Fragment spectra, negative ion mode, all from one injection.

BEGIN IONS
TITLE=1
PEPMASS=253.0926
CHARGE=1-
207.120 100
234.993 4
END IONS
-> Ion formula probably C9H17O8-. Much of the strong signal is not assigned to this ion. Retention 1214 s. Energy setting: 35.

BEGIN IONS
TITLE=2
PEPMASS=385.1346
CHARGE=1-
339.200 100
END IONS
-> Ion formula probably C14H25O12-. This scan alone may not settle the call. Much of the strong signal is not assigned to this ion. Retention 1218 s. Energy setting: 35.

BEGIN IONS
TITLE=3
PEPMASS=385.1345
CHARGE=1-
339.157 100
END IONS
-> Ion formula C14H25O12-; adduct and structure open. This ion alone may not settle the call. Much of the strong signal is not assigned to this ion. Retention 1221 s. Energy setting: 35.

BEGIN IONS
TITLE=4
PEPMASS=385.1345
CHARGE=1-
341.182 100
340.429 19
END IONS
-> Ion formula C14H25O12-; adduct and structure open. This ion alone may not settle the call. Much of the strong signal is not assigned to this ion. Retention 1222 s. Energy setting: 35.

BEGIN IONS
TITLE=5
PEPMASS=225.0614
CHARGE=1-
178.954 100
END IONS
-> Ion formula probably C7H13O8-. Much of the strong signal is not assigned to this ion. Retention 1227 s. Energy setting: 35.

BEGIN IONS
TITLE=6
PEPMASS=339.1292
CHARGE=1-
207.067 100 C11H11O4- (loss of C2H12O6)
160.981 6
END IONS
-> Ion C13H23O10-, likely [M-H]- of C13H24O10; structure open. Likely class: Organooxygen compounds. This scan alone may not settle the call. (p = 0.78). Retention 1236 s. Energy setting: 35.

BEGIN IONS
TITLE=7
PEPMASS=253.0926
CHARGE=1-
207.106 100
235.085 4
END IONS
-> Ion formula probably C9H17O8-. This scan alone may not settle the call. Much of the strong signal is not assigned to this ion. Retention 1240 s. Energy setting: 35.

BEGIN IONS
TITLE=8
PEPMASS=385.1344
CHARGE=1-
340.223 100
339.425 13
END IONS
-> Ion formula C14H25O12-; adduct and structure open. This ion alone may not settle the call. Much of the strong signal is not assigned to this ion. Retention 1240 s. Energy setting: 35.

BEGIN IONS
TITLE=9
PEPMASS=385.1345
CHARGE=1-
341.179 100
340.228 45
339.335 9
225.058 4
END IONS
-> Ion formula probably C14H25O12-. This ion alone may not settle the call. Much of the strong signal is not assigned to this ion. Retention 1252 s. Energy setting: 35.

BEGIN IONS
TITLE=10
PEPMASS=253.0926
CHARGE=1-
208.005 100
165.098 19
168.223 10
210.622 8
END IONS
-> Ion formula probably C9H17O8-. This scan alone may not settle the call. Much of the strong signal is not assigned to this ion. Retention 1270 s. Energy setting: 35.

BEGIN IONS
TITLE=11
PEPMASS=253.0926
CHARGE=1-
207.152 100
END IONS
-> Ion formula probably C9H17O8-. This scan alone may not settle the call. Much of the strong signal is not assigned to this ion. Retention 1271 s. Energy setting: 35.

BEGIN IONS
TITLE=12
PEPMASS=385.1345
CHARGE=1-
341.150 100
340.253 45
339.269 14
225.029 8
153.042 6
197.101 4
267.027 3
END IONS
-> Ion formula probably C14H25O12-. This ion alone may not settle the call. Much of the strong signal is not assigned to this ion. Retention 1275 s. Energy setting: 35.

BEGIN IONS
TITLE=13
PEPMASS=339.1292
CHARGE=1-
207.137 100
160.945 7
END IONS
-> Ion formula C13H23O10-; adduct and structure open. This scan alone may not settle the call. Much of the strong signal is not assigned to this ion. Retention 1287 s. Energy setting: 35.

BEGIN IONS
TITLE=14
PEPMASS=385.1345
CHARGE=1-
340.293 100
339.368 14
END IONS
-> Ion formula C14H25O12-; adduct and structure open. This ion alone may not settle the call. Much of the strong signal is not assigned to this ion. Retention 1290 s. Energy setting: 35.

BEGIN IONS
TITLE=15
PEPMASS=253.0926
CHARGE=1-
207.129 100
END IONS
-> Ion formula probably C9H17O8-. This scan alone may not settle the call. Much of the strong signal is not assigned to this ion. Retention 1293 s. Energy setting: 35.

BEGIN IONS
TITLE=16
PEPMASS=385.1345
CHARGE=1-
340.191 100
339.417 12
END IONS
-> Ion formula C14H25O12-; adduct and structure open. This ion alone may not settle the call. Much of the strong signal is not assigned to this ion. Retention 1294 s. Energy setting: 35.

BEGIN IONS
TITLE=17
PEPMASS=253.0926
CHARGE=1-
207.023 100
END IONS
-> Ion formula probably C9H17O8-. This scan alone may not settle the call. Much of the strong signal is not assigned to this ion. Retention 1298 s. Energy setting: 35.

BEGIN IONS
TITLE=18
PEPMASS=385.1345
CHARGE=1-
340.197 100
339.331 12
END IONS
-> Ion formula C14H25O12-; adduct and structure open. This ion alone may not settle the call. Much of the strong signal is not assigned to this ion. Retention 1298 s. Energy setting: 35.

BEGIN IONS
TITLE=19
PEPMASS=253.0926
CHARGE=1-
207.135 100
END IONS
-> Ion formula probably C9H17O8-. This scan alone may not settle the call. Much of the strong signal is not assigned to this ion. Retention 1301 s. Energy setting: 35.

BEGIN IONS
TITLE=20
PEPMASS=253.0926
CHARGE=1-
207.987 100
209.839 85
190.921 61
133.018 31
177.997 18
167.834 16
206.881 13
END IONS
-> Ion formula probably C9H17O8-. Much of the strong signal is not assigned to this ion. Retention 1302 s. Energy setting: 35.

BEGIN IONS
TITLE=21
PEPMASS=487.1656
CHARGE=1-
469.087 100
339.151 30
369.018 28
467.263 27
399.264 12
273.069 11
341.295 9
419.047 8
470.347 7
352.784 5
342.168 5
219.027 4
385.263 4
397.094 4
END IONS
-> Ion formula probably C18H31O15-. This scan alone may not settle the call. Much of the strong signal is not assigned to this ion. Retention 1305 s. Energy setting: 35.

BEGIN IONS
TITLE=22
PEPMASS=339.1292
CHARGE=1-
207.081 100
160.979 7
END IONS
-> Ion formula C13H23O10-; adduct and structure open. This scan alone may not settle the call. Much of the strong signal is not assigned to this ion. Retention 1315 s. Energy setting: 35.

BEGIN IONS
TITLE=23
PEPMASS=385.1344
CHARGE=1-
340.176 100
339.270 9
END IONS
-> Ion formula C14H25O12-; adduct and structure open. This ion alone may not settle the call. Much of the strong signal is not assigned to this ion. Retention 1325 s. Energy setting: 35.

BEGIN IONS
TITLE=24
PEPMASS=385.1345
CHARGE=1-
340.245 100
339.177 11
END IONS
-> Ion formula probably C14H25O12-. This ion alone may not settle the call. Much of the strong signal is not assigned to this ion. Retention 1328 s. Energy setting: 35.

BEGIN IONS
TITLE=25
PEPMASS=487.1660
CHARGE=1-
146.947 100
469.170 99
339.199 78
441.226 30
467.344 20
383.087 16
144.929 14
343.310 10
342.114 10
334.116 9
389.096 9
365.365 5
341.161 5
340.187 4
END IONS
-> Ion formula probably C18H31O15-. This scan alone may not settle the call. Much of the strong signal is not assigned to this ion. Retention 1328 s. Energy setting: 35.

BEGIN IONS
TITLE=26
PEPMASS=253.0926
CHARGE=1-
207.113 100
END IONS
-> Ion formula probably C9H17O8-. This scan alone may not settle the call. Much of the strong signal is not assigned to this ion. Retention 1331 s. Energy setting: 35.

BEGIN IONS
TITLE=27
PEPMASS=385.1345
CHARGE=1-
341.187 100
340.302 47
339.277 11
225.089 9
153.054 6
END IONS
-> Ion formula probably C14H25O12-. This ion alone may not settle the call. Much of the strong signal is not assigned to this ion. Retention 1334 s. Energy setting: 35.

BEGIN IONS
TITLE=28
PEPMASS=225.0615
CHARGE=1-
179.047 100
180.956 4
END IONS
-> Ion formula probably C7H13O8-. This scan alone may not settle the call. Much of the strong signal is not assigned to this ion. Retention 1342 s. Energy setting: 35.

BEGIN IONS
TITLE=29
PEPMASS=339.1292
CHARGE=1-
207.067 100 C11H11O4- (loss of C2H12O6)
161.057 7
END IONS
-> Ion C13H23O10-, likely [M-H]- of C13H24O10; structure open. Likely class: Organooxygen compounds. This scan alone may not settle the call. (p = 0.81). Retention 1347 s. Energy setting: 35.

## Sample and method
Listed for the study as a whole: Petroselinum crispum, blank sample
Instrument: LTQ-FT (Thermo Fisher Scientific)
Sample metadata: cultivar: Paramount; treatment: cultivation shelf grown; tissue: shoot; organism: Petroselinum crispum
Study: LC-MS analysis of parsley
